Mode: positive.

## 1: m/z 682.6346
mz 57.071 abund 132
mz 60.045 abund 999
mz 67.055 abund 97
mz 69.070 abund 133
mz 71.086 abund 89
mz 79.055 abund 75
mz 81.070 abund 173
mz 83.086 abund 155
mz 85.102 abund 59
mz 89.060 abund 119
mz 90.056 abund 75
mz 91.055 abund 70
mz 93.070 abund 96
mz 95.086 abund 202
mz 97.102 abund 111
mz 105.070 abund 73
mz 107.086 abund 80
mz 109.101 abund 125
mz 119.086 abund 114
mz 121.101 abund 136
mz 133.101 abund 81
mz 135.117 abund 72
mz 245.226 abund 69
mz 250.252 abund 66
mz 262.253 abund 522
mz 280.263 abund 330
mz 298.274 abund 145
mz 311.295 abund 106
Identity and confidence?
Small ions: 133.101 C10H13+, 121.101 C9H13+, 119.086 C9H11+, 109.101 C8H13+, 107.086 C8H11+, 105.070 C8H9+, 97.102 C7H13+, 95.086 C7H11+, 93.070 C7H9+, 91.055 C7H7+, 90.056 C3H8NO2+, 89.060 C4H9O2+, 85.102 C6H13+, 83.086 C6H11+, 81.070 C6H9+, 79.055 C6H7+, 71.086 C5H11+, 69.070 C5H9+, 67.055 C5H7+. Retention time: 574 s.

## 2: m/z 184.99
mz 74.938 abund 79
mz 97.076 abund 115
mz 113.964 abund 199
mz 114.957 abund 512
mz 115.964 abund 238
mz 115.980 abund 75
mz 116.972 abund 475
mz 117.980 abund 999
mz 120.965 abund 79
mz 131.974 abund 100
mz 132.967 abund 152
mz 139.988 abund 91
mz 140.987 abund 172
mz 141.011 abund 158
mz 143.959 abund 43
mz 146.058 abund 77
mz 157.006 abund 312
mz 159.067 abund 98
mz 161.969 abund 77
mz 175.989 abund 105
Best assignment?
Reads as inorganic or metal-containing ion. Retention time: 578 s.

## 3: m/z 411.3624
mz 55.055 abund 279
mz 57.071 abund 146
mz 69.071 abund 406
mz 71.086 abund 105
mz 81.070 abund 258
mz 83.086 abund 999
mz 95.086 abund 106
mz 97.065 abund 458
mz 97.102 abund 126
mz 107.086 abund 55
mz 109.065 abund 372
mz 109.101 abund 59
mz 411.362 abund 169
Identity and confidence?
Small ions: 109.101 C8H13+, 109.065 C7H9O+, 107.086 C8H11+, 97.102 C7H13+, 97.065 C6H9O+, 95.086 C7H11+, 83.086 C6H11+, 81.070 C6H9+, 71.086 C5H11+. Retention time: 583 s.

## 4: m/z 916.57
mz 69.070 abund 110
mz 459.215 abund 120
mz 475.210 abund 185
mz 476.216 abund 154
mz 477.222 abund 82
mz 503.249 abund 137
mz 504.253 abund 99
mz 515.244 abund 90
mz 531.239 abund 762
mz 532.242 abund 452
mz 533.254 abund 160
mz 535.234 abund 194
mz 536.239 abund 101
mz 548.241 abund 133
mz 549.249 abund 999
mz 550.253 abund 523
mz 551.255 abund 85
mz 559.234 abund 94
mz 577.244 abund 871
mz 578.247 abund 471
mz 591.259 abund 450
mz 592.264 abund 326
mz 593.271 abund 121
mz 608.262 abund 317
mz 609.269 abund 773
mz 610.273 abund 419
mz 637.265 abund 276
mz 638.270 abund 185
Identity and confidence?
Small ions: 69.070 C5H9+. Retention time: 586 s.

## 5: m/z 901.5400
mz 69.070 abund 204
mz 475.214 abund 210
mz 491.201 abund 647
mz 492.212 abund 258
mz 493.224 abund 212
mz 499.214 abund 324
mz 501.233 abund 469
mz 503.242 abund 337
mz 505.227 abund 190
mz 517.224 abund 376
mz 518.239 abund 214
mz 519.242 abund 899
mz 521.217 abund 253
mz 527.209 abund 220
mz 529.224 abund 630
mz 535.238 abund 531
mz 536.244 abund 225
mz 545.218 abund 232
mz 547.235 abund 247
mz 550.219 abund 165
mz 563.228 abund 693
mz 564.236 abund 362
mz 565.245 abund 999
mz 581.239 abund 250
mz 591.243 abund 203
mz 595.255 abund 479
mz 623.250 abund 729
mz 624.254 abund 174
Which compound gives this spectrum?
Small ions: 69.070 C5H9+. Retention time: 587 s.

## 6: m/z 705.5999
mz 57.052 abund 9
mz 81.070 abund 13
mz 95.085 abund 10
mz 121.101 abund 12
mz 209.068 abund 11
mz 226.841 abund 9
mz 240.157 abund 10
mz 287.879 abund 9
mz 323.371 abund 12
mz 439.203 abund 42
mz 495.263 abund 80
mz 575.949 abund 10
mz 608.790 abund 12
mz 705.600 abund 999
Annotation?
Small ions: 95.085 C7H11+, 81.070 C6H9+. Retention time: 604 s.

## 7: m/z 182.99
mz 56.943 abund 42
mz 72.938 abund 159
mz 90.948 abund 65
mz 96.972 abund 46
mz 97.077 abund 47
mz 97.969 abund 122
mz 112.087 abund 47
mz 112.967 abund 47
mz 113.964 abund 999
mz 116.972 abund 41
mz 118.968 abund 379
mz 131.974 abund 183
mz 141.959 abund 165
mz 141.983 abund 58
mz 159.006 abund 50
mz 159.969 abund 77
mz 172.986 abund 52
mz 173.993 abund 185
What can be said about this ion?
Reads as inorganic or metal-containing ion. Retention time: 611 s.

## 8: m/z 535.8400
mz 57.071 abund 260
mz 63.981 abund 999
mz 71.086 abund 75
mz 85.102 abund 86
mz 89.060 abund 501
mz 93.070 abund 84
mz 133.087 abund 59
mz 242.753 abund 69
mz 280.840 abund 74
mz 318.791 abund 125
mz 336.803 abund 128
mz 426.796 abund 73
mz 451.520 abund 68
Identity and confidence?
Small ions: 93.070 C7H9+, 89.060 C4H9O2+, 85.102 C6H13+, 71.086 C5H11+. Retention time: 616 s.

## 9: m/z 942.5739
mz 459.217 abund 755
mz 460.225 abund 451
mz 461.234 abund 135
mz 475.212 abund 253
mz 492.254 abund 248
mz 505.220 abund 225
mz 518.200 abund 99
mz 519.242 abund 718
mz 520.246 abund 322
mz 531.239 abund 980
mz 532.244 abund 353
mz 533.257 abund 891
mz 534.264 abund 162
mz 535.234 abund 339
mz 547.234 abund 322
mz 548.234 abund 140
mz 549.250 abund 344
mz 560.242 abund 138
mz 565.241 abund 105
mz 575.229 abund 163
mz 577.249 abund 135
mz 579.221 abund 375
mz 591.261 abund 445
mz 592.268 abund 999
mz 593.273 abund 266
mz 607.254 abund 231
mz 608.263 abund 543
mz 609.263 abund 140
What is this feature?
No confident match or formula. Retention time: 621 s.

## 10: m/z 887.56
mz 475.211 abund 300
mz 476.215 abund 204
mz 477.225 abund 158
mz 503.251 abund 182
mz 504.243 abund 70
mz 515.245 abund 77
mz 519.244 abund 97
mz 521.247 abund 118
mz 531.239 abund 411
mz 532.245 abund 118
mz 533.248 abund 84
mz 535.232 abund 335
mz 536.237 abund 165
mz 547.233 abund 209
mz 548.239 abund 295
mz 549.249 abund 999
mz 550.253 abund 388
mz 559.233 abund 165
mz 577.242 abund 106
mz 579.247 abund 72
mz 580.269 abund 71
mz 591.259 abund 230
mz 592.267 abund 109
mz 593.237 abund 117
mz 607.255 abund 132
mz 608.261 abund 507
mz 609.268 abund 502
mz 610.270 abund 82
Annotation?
Ion formula probably C55H73N4O6+. What was isolated is the M+2 isotope of that ion. Retention time: 626 s.

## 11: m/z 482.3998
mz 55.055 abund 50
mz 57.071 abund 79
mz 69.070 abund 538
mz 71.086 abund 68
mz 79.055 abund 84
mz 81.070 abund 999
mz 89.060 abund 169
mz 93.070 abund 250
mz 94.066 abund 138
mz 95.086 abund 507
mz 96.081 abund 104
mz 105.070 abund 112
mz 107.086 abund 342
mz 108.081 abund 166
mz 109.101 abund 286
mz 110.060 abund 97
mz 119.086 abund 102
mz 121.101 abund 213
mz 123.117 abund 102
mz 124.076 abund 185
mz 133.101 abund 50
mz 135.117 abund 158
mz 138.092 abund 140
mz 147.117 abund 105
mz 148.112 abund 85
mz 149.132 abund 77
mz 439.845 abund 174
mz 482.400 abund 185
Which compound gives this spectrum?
Small ions: 147.117 C11H15+, 138.092 C8H12NO+, 124.076 C7H10NO+, 123.117 C9H15+, 121.101 C9H13+, 119.086 C9H11+, 110.060 C6H8NO+, 109.101 C8H13+, 108.081 C7H10N+, 107.086 C8H11+, 105.070 C8H9+, 96.081 C6H10N+, 95.086 C7H11+, 94.066 C6H8N+, 93.070 C7H9+, 89.060 C4H9O2+, 81.070 C6H9+, 79.055 C6H7+, 69.070 C5H9+. Retention time: 631 s.

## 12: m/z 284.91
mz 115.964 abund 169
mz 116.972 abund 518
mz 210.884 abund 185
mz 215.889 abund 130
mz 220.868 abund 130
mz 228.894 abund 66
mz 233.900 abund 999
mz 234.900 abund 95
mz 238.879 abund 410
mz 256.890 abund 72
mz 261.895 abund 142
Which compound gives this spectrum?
Reads as inorganic or metal-containing ion. Retention time: 636 s.

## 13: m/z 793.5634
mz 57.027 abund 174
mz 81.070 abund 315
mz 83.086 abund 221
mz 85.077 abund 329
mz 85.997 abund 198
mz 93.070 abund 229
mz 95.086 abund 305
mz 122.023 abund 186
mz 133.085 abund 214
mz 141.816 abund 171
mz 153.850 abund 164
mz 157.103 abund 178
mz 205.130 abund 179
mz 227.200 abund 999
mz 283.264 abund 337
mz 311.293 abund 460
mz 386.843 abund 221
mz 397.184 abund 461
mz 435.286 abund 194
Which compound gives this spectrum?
Small ions: 95.086 C7H11+, 93.070 C7H9+, 85.077 C4H9N2+, 83.086 C6H11+, 81.070 C6H9+. Retention time: 638 s.

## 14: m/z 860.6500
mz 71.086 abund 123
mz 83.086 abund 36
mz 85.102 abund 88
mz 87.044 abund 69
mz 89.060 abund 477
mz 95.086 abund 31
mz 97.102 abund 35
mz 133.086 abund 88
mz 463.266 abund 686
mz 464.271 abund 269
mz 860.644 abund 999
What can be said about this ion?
Small ions: 133.086 C6H13O3+, 97.102 C7H13+, 89.060 C4H9O2+, 87.044 C4H7O2+, 85.102 C6H13+. Retention time: 640 s.

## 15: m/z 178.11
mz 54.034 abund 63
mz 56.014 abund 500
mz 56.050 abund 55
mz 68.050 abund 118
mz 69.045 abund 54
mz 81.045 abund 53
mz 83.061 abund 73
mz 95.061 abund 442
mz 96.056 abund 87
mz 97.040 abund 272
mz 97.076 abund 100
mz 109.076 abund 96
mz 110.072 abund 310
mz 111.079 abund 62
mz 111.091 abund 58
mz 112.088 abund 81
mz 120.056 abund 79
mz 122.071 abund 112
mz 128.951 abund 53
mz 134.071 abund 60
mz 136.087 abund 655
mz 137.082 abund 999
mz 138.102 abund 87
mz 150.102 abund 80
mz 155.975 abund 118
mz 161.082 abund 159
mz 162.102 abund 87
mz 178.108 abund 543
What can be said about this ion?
Small ions: 137.082 C6H9N4+, 136.087 C7H10N3+, 122.071 C6H8N3+, 120.056 C6H6N3+, 110.072 C5H8N3+, 109.076 C6H9N2+, 97.076 C5H9N2+, 96.056 C4H6N3+, 95.061 C5H7N2+, 83.061 C4H7N2+, 81.045 C4H5N2+, 69.045 C3H5N2+, 56.050 C3H6N+. Retention time: 641 s.

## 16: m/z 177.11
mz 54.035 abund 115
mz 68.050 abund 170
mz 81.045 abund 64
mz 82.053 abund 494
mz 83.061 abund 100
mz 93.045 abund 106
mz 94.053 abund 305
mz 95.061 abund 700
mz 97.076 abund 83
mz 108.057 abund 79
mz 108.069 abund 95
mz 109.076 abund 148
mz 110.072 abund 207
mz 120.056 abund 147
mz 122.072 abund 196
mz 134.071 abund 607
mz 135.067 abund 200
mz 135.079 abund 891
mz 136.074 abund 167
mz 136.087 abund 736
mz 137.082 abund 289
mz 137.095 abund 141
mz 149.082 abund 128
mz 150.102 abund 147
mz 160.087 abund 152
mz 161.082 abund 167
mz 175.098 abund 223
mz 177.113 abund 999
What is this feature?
Small ions: 110.072 C5H8N3+, 109.076 C6H9N2+, 97.076 C5H9N2+, 95.061 C5H7N2+, 83.061 C4H7N2+, 81.045 C4H5N2+, 68.050 C4H6N+. Retention time: 641 s.

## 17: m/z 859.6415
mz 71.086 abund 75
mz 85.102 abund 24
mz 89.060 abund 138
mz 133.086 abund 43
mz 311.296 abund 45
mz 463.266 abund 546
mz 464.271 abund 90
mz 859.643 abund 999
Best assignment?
Small ions: 133.086 C6H13O3+, 89.060 C4H9O2+. Retention time: 642 s.

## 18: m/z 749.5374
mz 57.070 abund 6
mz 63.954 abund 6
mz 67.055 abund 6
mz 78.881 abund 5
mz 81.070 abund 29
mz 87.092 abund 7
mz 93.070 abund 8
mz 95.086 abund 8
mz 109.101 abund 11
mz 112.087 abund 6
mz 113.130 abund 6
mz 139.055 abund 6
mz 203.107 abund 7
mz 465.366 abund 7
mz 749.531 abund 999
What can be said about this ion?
Small ions: 139.055 C11H7+, 109.101 C8H13+, 95.086 C7H11+, 93.070 C7H9+, 87.092 C4H11N2+, 81.070 C6H9+, 67.055 C5H7+, 57.070 C4H9+. Retention time: 654 s.

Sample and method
Organism or sample type: Euphorbiaceae
Instrument: Q-Exactive Plus
Preparation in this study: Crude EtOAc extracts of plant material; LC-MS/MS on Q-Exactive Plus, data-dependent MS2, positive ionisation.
Setting: New Caledonia
Material: plant crude extract
Extract: ethyl acetate
Method: Q-Exactive Plus, ddMS2, positive mode
Data set: New Caledonian Euphorbiaceae part2
MassIVE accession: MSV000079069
